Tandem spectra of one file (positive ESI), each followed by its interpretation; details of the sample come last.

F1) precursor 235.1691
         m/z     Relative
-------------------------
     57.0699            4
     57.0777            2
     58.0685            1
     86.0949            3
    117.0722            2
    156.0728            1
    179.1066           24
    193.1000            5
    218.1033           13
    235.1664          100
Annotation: Neutral losses: C4H8 to 179.1066. Low-mass fragments fit 57.0699 C4H9+. Eluted at 0.3 min.

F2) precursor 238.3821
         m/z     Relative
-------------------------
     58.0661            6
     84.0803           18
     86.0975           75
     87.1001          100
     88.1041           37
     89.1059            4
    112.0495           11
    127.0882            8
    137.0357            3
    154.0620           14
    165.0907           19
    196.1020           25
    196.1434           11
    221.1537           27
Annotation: Unknown. Eluted at 0.7 min.

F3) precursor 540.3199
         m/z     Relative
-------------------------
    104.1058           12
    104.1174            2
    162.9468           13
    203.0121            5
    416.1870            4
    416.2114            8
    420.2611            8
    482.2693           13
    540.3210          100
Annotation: Low-mass fragments fit 104.1174 C4H14N3+, 104.1058 C5H14NO+. Eluted at 2.0 min.

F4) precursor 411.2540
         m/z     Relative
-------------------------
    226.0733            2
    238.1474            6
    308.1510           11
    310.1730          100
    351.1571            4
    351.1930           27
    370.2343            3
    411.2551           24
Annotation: Ranked ion formulas (unconfirmed): C26H35O4+ (56% of fragment height). Top candidate: [M+H]+ of C26H34O4. Eluted at 2.3 min.

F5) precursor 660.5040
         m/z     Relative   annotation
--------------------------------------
    125.0984            4
    171.1033            6
    184.0700            2
    227.1276           11  C12H19O4+
    245.1427            4
    313.2637            4
    313.2780            6
    316.1930            7
    316.2277            2
    369.2236           24
    373.2202            2
    387.1794            2
    387.2288           28
    387.2534            7
    455.3607            4
    455.3705           12  C27H51O5+
    455.3942            7
    469.3571            5
    483.3714           40
    496.2126            3
    496.2361            5
    497.3947            2
    623.4935            3
    625.4247            9
    625.4644          100 C36H65O8+ (loss of H2O + NH3)
    643.4393            9
    643.4772           61 C36H67O9+ (loss of NH3)
    660.5096           18 C36H70NO9+ (precursor)
Annotation: Best ion formula, uncertain: C36H70NO9+. Eluted at 3.2 min.

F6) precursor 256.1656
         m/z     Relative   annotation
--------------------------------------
     59.0528            4
     77.0382           16      C6H5+
     84.0454            2
     84.0832            3
     85.0386           11   C3H5N2O+
     91.0513            2
    105.0335           20     C7H5O+
    105.0443           11    C6H5N2+
    110.0253            4
    113.9492           29
    113.9832           11
    127.0854           39  C6H11N2O+
    133.0798            4
    154.9768           71
    154.9914           11
    155.0145           10
    155.0434            7
    163.0755           67 C10H11O2+ (loss of C2H11N3O)
    170.0718           11
    172.1091            8
    173.1345            7
    177.1091            3
    195.9527            5
    196.0218            9
    197.0954           12
    197.1192            7
    214.0697            5
    214.0873            4
    214.1536           21 C10H20N3O2+ (loss of C2H2O)
    221.1139            7
    239.1371          100 C12H19N2O3+ (loss of NH3)
    256.1693           37
Annotation: Best ion formula, uncertain: C12H22N3O3+. Eluted at 3.5 min.

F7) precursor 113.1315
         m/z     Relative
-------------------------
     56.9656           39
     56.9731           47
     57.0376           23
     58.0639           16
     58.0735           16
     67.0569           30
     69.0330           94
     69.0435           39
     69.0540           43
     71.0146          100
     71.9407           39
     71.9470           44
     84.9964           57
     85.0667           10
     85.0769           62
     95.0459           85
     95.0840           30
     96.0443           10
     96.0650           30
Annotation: No annotation. Eluted at 3.8 min.

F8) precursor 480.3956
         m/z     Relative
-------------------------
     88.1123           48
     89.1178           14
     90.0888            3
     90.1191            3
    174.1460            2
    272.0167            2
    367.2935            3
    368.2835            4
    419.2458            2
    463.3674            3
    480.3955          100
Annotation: Ranked ion formulas (unconfirmed): C31H50N3O+ (44% of fragment height). Top candidate: [M+H]+ of C31H49N3O. Assuming C31H50N3O+: peaks explained: 463.3674 C31H47N2O+, 88.1123 C5H14N+. Eluted at 5.2 min.

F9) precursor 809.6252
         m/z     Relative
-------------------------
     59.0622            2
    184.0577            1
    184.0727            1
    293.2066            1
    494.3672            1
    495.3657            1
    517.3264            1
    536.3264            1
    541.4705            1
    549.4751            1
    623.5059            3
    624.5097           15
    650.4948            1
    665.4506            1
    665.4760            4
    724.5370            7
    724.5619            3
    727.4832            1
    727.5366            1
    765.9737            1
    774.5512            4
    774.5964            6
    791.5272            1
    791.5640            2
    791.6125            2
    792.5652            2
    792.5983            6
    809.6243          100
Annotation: Neutral losses: NH3 to 792.5983, H2O to 791.6125. Eluted at 5.3 min.

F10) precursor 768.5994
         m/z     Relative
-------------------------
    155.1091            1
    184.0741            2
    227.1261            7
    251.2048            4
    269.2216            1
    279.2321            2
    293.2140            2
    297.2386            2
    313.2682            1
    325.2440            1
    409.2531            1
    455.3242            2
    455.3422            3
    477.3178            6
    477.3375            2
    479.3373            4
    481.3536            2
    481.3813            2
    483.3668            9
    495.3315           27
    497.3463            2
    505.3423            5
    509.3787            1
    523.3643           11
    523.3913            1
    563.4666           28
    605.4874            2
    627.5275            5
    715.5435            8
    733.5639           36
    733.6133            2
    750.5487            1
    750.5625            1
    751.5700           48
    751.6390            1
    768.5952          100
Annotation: Neutral losses: NH3 to 751.5700, H2O + NH3 to 733.5639. Eluted at 5.3 min.

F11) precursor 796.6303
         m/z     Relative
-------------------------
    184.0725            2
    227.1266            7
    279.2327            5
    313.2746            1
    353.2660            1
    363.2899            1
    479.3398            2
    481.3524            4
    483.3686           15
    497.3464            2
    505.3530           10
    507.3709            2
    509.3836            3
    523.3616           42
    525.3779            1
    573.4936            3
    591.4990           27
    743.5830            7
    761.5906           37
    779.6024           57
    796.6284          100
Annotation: Neutral losses: NH3 to 779.6024, H2O + NH3 to 761.5906. Eluted at 6.0 min.

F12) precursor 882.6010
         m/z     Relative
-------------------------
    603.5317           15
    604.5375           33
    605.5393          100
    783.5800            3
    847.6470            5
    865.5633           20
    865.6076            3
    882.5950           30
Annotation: Probably PI 36:2, C45H83O13P, as [M+NH4]+. The selected precursor is its M+2 isotope peak. Eluted at 6.0 min.

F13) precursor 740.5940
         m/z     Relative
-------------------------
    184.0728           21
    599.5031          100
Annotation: Ranked ion formulas (unconfirmed): C43H83NO6P+ (94% of fragment height). Eluted at 6.0 min.

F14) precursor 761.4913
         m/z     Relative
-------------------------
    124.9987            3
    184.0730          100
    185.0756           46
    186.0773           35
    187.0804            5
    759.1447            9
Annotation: Best ion formula, uncertain: C41H72NNaO8P+. The selected precursor is its M+1 isotope peak. Eluted at 6.2 min.

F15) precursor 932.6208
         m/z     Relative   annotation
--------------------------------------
    655.5651          100  C43H75O4+
    915.5946           16 C49H88O13P+ (loss of NH3)
    932.6252           19 C49H91NO13P+ (precursor)
Annotation: Ion C49H91NO13P+, likely [M+NH4]+ of C49H87O13P; structure open. Class: Glycerophospholipids. This scan alone may not settle the call. Eluted at 6.4 min.

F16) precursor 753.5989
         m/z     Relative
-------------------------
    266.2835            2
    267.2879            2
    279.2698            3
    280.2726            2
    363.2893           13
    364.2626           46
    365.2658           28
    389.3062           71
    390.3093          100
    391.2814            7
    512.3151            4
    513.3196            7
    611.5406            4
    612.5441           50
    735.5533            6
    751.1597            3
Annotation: Ranked ion formulas (unconfirmed): C43H81N2O8+ (86% of fragment height). Eluted at 7.1 min.

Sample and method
Organism or sample type: Homo sapiens
Material: plasma
Project: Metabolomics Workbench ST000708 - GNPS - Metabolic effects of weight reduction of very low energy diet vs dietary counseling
